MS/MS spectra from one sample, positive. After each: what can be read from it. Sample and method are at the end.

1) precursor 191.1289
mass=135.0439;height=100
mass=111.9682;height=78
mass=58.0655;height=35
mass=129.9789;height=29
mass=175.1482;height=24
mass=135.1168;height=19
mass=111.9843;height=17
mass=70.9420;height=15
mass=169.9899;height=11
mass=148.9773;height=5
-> Best ion formula, uncertain: C10H15N4+. Another ion of the same compound would help confirm this. Some main peaks are unassigned, so the spectrum may be mixed. It comes off at 8.1 min.

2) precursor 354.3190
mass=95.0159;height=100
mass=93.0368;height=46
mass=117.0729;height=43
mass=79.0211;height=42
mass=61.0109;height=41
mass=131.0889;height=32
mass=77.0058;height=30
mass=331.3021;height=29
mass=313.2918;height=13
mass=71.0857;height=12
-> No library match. No confident formula. Fragments with one fitting formula: 71.0857 C5H11+. It comes off at 8.1 min.

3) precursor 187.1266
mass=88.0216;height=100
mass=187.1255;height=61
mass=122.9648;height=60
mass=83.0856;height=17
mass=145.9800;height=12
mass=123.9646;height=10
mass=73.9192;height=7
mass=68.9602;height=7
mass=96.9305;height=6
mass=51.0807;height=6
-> Best ion formula, uncertain: C9H19N2S+. This spectrum alone may not be enough to confirm it. It comes off at 8.2 min.
Candidates for C9H18N2S [M+H]+, with the chance of each: 3-cyclohexyl-1,1-dimethylthiourea, CN(C)C(=S)NC1CCCCC1: 33% | none of these: 67%
Peak formulas, by exact mass: 187.1255 = precursor | 88.0216 = C3H6NS+ loss of C6H13N | 83.0856 = C6H11+

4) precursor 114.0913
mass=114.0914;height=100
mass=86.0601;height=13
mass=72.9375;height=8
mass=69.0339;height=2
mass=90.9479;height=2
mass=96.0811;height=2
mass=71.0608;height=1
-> Best ion formula, uncertain: C6H12NO+. It comes off at 9.5 min.
Candidates for C6H11NO [M+H]+, with the chance of each: 1-Ethyl-2-pyrrolidinone, CCN1CCCC1=O: 16% | none of these: 84%
Peak formulas, by exact mass: 114.0914 = precursor | 96.0811 = C6H10N+ loss of H2O | 86.0601 = C4H8NO+ loss of C2H4 | 69.0339 = C4H5O+ loss of C2H7N

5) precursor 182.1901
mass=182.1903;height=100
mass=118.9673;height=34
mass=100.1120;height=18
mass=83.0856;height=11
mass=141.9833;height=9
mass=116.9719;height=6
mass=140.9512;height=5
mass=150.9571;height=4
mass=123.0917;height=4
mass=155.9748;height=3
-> Ion formula C12H24N+; adduct and structure open. It comes off at 11.8 min.

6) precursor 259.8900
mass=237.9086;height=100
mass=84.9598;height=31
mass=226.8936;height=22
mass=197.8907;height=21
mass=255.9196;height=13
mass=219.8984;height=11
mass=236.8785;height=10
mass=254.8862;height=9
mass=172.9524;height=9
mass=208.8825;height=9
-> Reads as inorganic or metal-containing ion. It comes off at 12.1 min.

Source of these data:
Sample origin: Rattus norvegicus
Acquired on: Q Exactive
Method: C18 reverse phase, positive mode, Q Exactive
Setting: site MI
Extract: 50% MeOH
Material: cecum
Project: CMI - SEED - Cecum Metabolomics
Repository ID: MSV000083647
